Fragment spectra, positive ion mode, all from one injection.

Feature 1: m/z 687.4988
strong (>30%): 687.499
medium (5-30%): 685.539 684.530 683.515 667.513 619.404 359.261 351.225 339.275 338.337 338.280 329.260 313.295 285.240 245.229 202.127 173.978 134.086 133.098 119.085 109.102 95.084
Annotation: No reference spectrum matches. Formula: undetermined. Small ions: 119.085 C9H11+, 109.102 C8H13+. Retention 696 s.

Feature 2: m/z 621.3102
strong (>30%): 509.184 [C25H35O7P2+ loss of C8H16] 453.122 [C21H27O7P2+ loss of C12H24] 280.118 279.114 271.201 223.051
medium (5-30%): 621.306 [C33H51O7P2+ precursor] 566.256 [C29H44O7P2+•] 565.243 511.193 510.193 [C25H36O7P2+•] 454.121 397.054 336.181 335.176 297.125 272.204 241.059 215.138 213.167 159.078 121.102 [C9H13+]
Annotation: Ion C33H51O7P2+, likely [M+H]+ of C33H50O7P2; structure open. A better scan would help confirm this. Retention 574 s.
Chance of each structure for C33H50O7P2 [M+H]+: CC(C)(C)c1ccc(OP2OCC3(CO2)COP(=O)(Oc2ccc(C(C)(C)C)cc2C(C)(C)C)OC3)c(C(C)(C)C)c1, p=0.29; CC(C)(C)c1ccc(OP2(=O)OCC3(CO2)COP(=O)(c2ccc(C(C)(C)C)cc2C(C)(C)C)OC3)c(C(C)(C)C)c1 (in silico), p=0.03; something else, p=0.68

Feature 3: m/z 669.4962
strong (>30%): 611.423 610.422 [C32H62NNaO6P+ loss of C3H9N] 486.432 [C32H56NO2+ loss of C3H15NNaO4P]
medium (5-30%): 669.505 612.428 537.487 535.213 487.435 464.483 [C31H62NO+] 446.446 432.376 353.091 327.220 279.155 226.036 182.156 165.093 146.981 139.144 87.047 86.096 [C5H12N+] 79.001
Annotation: A weak lead: SM 30:1;O2, C35H71N2O6P, [M+Na]+. A better scan would help confirm this. Retention 536 s.

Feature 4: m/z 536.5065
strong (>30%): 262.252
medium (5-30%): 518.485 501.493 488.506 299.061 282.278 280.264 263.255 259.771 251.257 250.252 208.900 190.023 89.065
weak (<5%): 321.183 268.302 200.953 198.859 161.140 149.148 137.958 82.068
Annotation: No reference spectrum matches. Formula candidates: C34H66NO3+ (score 0.26, explains 43%). Retention 677 s.

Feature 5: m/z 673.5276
strong (>30%): 184.072 [C5H15NO4P+]
medium (5-30%): 673.529 [C37H74N2O6P+ precursor] 656.463 629.252 453.291 407.145 361.160 339.284 328.221 309.128 282.934 262.260 203.974 197.831 185.100 185.072 184.911 146.985 [C4H4O4P+] 105.063 89.061 53.008
weak (<5%): 611.453 [C34H64N2O5P+ loss of C3H10O]
Annotation: Likely the lipid SM 32:2;O2 (C37H73N2O6P, [M+H]+). Retention 545 s.

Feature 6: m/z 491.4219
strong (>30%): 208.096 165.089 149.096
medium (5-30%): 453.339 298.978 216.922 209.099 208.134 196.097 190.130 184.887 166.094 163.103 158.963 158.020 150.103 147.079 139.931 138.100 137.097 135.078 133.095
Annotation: Tentative composition C30H55N2O3+. Much of the strong signal is not assigned to this ion. Retention 644 s.

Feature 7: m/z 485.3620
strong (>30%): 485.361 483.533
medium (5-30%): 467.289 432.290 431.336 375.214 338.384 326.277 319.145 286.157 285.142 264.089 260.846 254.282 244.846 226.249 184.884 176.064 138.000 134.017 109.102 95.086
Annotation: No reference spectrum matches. Formula: undetermined. Small ions: 109.102 C8H13+, 95.086 C7H11+. Retention 592 s.

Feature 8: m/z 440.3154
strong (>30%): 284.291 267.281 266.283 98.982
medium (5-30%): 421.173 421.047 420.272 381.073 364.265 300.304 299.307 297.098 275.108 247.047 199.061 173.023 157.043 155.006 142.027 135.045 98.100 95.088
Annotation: Tentative composition C28H42NO3+. Much of the strong signal is not assigned to this ion. Retention 401 s.

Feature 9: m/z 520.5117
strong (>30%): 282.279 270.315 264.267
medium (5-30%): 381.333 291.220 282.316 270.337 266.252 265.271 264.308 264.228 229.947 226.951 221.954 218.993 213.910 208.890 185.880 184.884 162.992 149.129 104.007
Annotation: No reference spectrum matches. Formula candidates: C34H66NO2+ (score 0.21, explains 28%). Retention 744 s.

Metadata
Source: Homo sapiens
Mass spectrometer: maXis
Material: sputum
Method: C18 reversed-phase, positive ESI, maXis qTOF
Data set: Cross Sectional CF Sputum Samples
Keywords: cystic fibrosis, sputum
